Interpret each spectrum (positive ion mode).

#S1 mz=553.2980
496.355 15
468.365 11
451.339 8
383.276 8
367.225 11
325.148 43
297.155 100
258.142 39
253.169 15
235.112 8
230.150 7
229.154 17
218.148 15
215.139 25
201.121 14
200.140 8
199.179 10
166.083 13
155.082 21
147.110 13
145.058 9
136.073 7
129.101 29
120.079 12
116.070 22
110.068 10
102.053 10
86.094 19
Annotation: Best ion formula, uncertain: C25H41N6O8+. Another ion of the same compound would help confirm this. Eluted at 214 s.
Annotated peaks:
325.148 C14H21N4O5+
297.155 C13H21N4O4+
253.169 C17H21N2+
229.154 C11H21N2O3+
218.148 C9H20N3O3+
215.139 C13H17N3+•
199.179 C11H23N2O+
129.101 C6H13N2O+
116.070 C5H10NO2+

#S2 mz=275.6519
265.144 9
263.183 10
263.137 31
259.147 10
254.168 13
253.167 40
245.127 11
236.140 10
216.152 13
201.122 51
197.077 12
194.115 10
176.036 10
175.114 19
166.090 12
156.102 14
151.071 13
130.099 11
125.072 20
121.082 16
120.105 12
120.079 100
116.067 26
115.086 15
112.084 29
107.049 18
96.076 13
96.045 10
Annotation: No confident match or formula. Eluted at 209 s.

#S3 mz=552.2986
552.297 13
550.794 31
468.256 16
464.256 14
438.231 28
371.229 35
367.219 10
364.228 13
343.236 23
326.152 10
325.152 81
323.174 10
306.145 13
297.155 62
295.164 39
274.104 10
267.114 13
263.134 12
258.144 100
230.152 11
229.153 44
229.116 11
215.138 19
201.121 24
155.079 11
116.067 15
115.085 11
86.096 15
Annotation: Fragments with one fitting formula: 115.085 C5H11N2O+, 86.096 C5H12N+. Eluted at 212 s.

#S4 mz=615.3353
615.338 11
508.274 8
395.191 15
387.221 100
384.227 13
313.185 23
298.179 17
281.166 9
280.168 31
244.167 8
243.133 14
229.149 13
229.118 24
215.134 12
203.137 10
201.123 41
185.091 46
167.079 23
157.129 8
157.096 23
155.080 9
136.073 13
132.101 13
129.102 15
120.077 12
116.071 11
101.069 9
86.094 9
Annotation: Best ion formula, uncertain: C27H47N6O10+. A better scan would help confirm this. Eluted at 215 s.
Annotated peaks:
615.338 C27H47N6O10+ precursor
508.274 C24H38N5O7+ (loss of C3H9NO3)
313.185 C14H25N4O4+
298.179 C19H24NO2+
280.168 C19H22NO+
243.133 C12H15N6+
229.118 C11H13N6+
203.137 C9H19N2O3+
201.123 C9H17N2O3+
185.091 C8H13N2O3+
167.079 C6H9N5O+•
157.096 C7H13N2O2+
155.080 C7H11N2O2+
132.101 C6H14NO2+

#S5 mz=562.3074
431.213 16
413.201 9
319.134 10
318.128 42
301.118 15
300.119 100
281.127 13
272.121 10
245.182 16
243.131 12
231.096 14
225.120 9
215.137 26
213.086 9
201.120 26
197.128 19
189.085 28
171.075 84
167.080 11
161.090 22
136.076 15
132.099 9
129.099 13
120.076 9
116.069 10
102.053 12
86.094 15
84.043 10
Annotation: Ion C24H44N5O10+, likely [M+H]+ of C24H43N5O10; structure open. Eluted at 209 s.
Annotated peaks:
413.201 C18H29N4O7+ (loss of C6H15NO3)
318.128 C12H20N3O7+
301.118 C19H15N3O+•
281.127 C17H17N2O2+
243.131 C9H17N5O3+•
231.096 C9H15N2O5+
213.086 C9H13N2O4+
171.075 C7H11N2O3+
167.080 C8H11N2O2+
161.090 C6H13N2O3+
136.076 C8H10NO+
120.076 C3H10N3O2+
116.069 C5H10NO2+
84.043 C4H6NO+

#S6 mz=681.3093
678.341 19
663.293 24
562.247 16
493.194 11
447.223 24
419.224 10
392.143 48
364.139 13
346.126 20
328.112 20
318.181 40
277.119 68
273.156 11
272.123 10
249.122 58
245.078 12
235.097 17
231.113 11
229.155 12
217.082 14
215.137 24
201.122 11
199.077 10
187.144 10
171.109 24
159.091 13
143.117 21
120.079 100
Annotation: Best ion formula, uncertain: C30H45N6O12+. Eluted at 215 s.
Annotated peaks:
663.293 C30H43N6O11+ (loss of H2O)
562.247 C26H36N5O9+ (loss of C4H9NO3)
493.194 C27H29N2O7+ (loss of C3H16N4O5)
447.223 C27H31N2O4+
392.143 C18H22N3O7+
364.139 C19H18N5O3+
328.112 C13H18N3O7+
273.156 C14H19N5O+•
249.122 C13H17N2O3+
245.078 C12H11N3O3+•
235.097 C14H11N4+
229.155 C14H19N3+•
217.082 C9H9N6O+
215.137 C10H19N2O3+
201.122 C9H17N2O3+
187.144 C9H19N2O2+
159.091 C10H11N2+
143.117 C7H15N2O+
120.079 C8H10N+

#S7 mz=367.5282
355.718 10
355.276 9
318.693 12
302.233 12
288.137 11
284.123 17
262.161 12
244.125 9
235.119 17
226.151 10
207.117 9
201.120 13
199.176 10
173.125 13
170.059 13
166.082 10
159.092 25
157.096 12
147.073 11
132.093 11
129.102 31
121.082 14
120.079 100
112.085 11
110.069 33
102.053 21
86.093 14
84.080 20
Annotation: Fragments with one fitting formula: 157.096 C7H13N2O2+, 129.102 C6H13N2O+, 84.080 C5H10N+. Eluted at 213 s.

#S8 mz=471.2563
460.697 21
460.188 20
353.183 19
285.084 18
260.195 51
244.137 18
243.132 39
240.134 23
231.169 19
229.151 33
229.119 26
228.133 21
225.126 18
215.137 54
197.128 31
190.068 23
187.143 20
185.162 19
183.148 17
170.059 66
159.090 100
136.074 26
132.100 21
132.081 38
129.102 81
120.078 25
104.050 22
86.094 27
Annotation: Best ion formula, uncertain: C20H35N6O7+. This spectrum alone may not be enough to confirm it. Eluted at 211 s.
Annotated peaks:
353.183 C19H23N5O2+•
260.195 C12H26N3O3+
243.132 C11H19N2O4+
231.169 C11H23N2O3+
229.119 C11H13N6+
228.133 C10H18N3O3+
225.126 C16H17O+
215.137 C10H19N2O3+
187.143 C9H19N2O2+
183.148 C10H19N2O+
170.059 C11H8NO+
159.090 C10H11N2+
136.074 C8H10NO+
129.102 C6H13N2O+

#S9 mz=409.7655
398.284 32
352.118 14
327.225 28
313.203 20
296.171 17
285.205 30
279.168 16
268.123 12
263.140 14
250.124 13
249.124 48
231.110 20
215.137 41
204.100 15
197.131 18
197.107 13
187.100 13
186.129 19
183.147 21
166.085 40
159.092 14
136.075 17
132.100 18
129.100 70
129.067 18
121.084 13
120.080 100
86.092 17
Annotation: Fragments with one fitting formula: 136.075 C8H10NO+, 120.080 C8H10N+. Eluted at 211 s.

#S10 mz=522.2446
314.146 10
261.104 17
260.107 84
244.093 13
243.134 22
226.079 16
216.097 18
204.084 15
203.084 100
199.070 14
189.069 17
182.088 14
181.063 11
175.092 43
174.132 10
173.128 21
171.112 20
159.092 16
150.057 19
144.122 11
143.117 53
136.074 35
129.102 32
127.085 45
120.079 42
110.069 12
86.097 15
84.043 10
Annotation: Fragments with one fitting formula: 171.112 C8H15N2O2+, 143.117 C7H15N2O+, 129.102 C6H13N2O+, 84.043 C4H6NO+. Eluted at 212 s.

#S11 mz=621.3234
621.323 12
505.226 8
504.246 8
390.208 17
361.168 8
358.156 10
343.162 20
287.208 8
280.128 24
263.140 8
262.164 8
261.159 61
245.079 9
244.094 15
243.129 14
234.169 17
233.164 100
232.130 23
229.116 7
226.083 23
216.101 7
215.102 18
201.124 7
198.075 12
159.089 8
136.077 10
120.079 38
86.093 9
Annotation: Ion C29H45N6O9+, likely [M+H]+ of C29H44N6O9; structure open. Class: Carboxylic acids and derivatives. Eluted at 210 s.
Chance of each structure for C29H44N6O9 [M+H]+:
CCC(C)C(NC(=O)C(N)Cc1ccccc1)C(=O)NC(CCC(=O)O)C(=O)NC(CC(N)=O)C(=O)NC(C(=O)O)C(C)C (in silico): 0.06
CC(C)CC(NC(=O)C(N)Cc1ccccc1)C(=O)NC(CCC(=O)O)C(=O)NC(CC(N)=O)C(=O)NC(C(=O)O)C(C)C (in silico): 0.05
not listed: 0.89
Annotated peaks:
621.323 C29H45N6O9+ precursor
505.226 C24H33N4O8+ (loss of C5H12N2O)
390.208 C16H30N4O7+•
361.168 C14H25N4O7+
358.156 C10H24N5O9+
343.162 C19H23N2O4+
280.128 C13H18N3O4+
261.159 C15H21N2O2+
245.079 C14H13O4+
244.094 C12H12N4O2+•
243.129 C6H19N4O6+
232.130 C12H16N4O+•
226.083 C12H10N4O+•
216.101 C13H14NO2+
120.079 C8H10N+

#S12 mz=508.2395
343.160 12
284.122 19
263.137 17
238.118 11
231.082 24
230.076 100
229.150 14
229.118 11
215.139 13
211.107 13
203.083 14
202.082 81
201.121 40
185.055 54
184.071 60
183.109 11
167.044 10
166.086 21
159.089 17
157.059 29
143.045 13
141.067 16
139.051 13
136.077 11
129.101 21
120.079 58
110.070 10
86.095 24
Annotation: Fragments with one fitting formula: 157.059 C6H9N2O3+, 86.095 C5H12N+. Eluted at 213 s.

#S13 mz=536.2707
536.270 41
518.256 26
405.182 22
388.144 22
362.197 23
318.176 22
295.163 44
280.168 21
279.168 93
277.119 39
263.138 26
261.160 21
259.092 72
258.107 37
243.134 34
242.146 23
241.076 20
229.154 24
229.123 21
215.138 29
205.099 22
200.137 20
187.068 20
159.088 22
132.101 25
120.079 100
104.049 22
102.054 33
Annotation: Best ion formula, uncertain: C25H38N5O8+. Eluted at 213 s.
Annotated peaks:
536.270 C25H38N5O8+ precursor
518.256 C25H36N5O7+ (loss of H2O)
405.182 C15H27N5O8+•
388.144 C14H22N5O8+ (loss of C11H16)
362.197 C23H26N2O2+•
295.163 C15H23N2O4+
279.168 C15H23N2O3+
277.119 C17H15N3O+•
263.138 C14H19N2O3+
259.092 C10H15N2O6+
258.107 C10H16N3O5+
241.076 C5H13N4O7+
215.138 C10H19N2O3+
205.099 C16H13+
187.068 C5H9N5O3+•
132.101 C6H14NO2+
120.079 C8H10N+
104.049 C7H6N+
102.054 C4H8NO2+

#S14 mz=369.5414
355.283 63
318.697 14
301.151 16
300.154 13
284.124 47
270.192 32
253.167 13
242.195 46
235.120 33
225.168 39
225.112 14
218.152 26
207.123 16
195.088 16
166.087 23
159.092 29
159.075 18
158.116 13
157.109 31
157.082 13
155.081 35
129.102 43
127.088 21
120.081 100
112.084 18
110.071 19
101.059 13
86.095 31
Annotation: Fragments with one fitting formula: 159.075 C6H11N2O3+, 129.102 C6H13N2O+, 101.059 C5H9O2+, 86.095 C5H12N+. Eluted at 214 s.

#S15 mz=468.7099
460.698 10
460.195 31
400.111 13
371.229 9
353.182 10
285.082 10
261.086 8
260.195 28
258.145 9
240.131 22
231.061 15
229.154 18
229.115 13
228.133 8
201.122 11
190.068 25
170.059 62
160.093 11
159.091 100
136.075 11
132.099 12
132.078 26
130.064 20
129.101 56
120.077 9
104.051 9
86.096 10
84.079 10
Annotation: Fragments with one fitting formula: 159.091 C10H11N2+, 136.075 C8H10NO+, 130.064 C9H8N+, 86.096 C5H12N+. Eluted at 212 s.

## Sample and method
Species: Homo sapiens
Mass spectrometer: maXis
Preparation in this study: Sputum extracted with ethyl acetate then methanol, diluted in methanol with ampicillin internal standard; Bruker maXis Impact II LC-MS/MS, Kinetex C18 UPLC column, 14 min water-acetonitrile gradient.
Material: sputum
Clinical group: cystic fibrosis
Method: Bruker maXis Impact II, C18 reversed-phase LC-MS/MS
Extract: ethyl acetate and methanol
Data set: Longitudinal CF Sputum Samples
